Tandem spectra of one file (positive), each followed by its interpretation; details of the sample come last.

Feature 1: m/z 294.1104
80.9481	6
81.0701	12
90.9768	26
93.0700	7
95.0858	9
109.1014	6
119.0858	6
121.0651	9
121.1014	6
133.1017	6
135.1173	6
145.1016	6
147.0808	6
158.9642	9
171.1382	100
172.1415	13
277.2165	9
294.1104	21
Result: Ion formula C16H17NNaO3+; adduct and structure open. This ion alone may not settle the call. Some main peaks are unassigned, so the spectrum may be mixed. Eluted at 256 s.

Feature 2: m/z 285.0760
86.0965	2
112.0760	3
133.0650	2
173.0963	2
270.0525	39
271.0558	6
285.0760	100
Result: C16H13O5+; most likely C16H12O5 as [M+H]+. No structure assigned. Eluted at 264 s.
Chance of each structure for C16H12O5 [M+H]+: wogonin, COc1c(O)cc(O)c2c(=O)cc(-c3ccccc3)oc12, p=5%; Genkwanin, COc1cc(O)c2c(=O)cc(-c3ccc(O)cc3)oc2c1, p=3%; Oroxylin A, COc1c(O)cc2oc(-c3ccccc3)cc(=O)c2c1O, p=3%; none of these, p=89%
Annotated peaks: 133.0650: C9H9O+ (loss of C7H4O4); 270.0525: C15H10O5+•; 285.0760: C16H13O5+ precursor

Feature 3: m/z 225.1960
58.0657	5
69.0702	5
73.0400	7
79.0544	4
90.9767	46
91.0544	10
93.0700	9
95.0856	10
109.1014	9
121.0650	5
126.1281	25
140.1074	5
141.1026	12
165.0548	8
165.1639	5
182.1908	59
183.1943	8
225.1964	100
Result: Best ion formula, uncertain: C13H25N2O+. The call may need more than this one scan. Eluted at 270 s.
Annotated peaks: 58.0657: C3H8N+ (loss of C10H17NO); 69.0702: C5H9+ (loss of C8H16N2O); 73.0400: C2H5N2O+ (loss of C11H20); 79.0544: C6H7+ (loss of C7H18N2O); 91.0544: C7H7+ (loss of C6H18N2O); 93.0700: C7H9+ (loss of C6H16N2O); 95.0856: C7H11+ (loss of C6H14N2O); 109.1014: C8H13+ (loss of C5H12N2O); 121.0650: C8H9O+ (loss of C5H16N2); 126.1281: C8H16N+ (loss of C5H9NO); 140.1074: C8H14NO+ (loss of C5H11N); 141.1026: C7H13N2O+ (loss of C6H12); 165.1639: C12H21+ (loss of CH4N2O); 182.1908: C12H24N+ (loss of HNCO); 225.1964: C13H25N2O+ precursor

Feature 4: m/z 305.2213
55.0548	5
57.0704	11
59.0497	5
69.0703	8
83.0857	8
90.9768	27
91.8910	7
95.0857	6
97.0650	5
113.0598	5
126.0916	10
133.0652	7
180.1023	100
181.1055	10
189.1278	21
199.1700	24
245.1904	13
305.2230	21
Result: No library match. No confident formula. Fragments with one fitting formula: 126.0916 C7H12NO+, 95.0857 C7H11+, 83.0857 C6H11+, 69.0703 C5H9+, 57.0704 C4H9+. Eluted at 271 s.

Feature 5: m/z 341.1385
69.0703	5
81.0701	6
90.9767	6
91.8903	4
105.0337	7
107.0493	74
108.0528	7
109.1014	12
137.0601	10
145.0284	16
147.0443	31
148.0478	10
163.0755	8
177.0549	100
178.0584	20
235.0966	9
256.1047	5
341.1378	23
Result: Tentatively COc1cc(C=CC(=O)CC(=O)CCc2ccc(O)cc2)ccc1O (C20H20O5, [M+H]+). Eluted at 276 s.
Chance of each structure for C20H20O5 [M+H]+: COc1cc(C=CC(=O)CC(=O)CCc2ccc(O)cc2)ccc1O, p=50%; none of these, p=50%
Annotated peaks: 69.0703: C5H9+; 81.0701: C6H9+; 105.0337: C7H5O+; 107.0493: C7H7O+; 109.1014: C8H13+; 137.0601: C8H9O2+; 145.0284: C9H5O2+ (loss of C11H16O3); 147.0443: C9H7O2+ (loss of C11H14O3); 163.0755: C10H11O2+ (loss of C10H10O3); 177.0549: C10H9O3+ (loss of C10H12O2); 235.0966: C13H15O4+ (loss of C7H6O); 341.1378: C20H21O5+ precursor

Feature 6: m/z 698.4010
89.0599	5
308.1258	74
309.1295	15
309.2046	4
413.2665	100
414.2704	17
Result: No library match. Candidate ion formulas, none certain: C34H62NNaO10P+, score 0.77. Top candidate: [M+Na]+ of C34H62NO10P. Eluted at 282 s.

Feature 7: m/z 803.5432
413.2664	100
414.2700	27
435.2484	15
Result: Best ion formula, uncertain: C48H76NaO8+. Eluted at 283 s.
Annotated peaks: 413.2664: C24H38NaO4+

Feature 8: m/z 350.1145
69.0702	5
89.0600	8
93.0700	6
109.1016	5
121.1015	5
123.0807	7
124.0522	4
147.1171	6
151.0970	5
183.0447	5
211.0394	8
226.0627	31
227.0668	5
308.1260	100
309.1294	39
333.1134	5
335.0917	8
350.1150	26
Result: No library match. No confident formula. Fragments with one fitting formula: 147.1171 C11H15+, 123.0807 C8H11O+, 93.0700 C7H9+, 89.0600 C4H9O2+, 69.0702 C5H9+. Eluted at 284 s.

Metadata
Sample origin: Homo sapiens
MS platform: Q Exactive
Study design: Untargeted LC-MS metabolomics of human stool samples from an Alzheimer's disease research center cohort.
Material: stool
Study: U19 Stanford ADRC Samples
Keywords: metabolomics, stool samples
Repository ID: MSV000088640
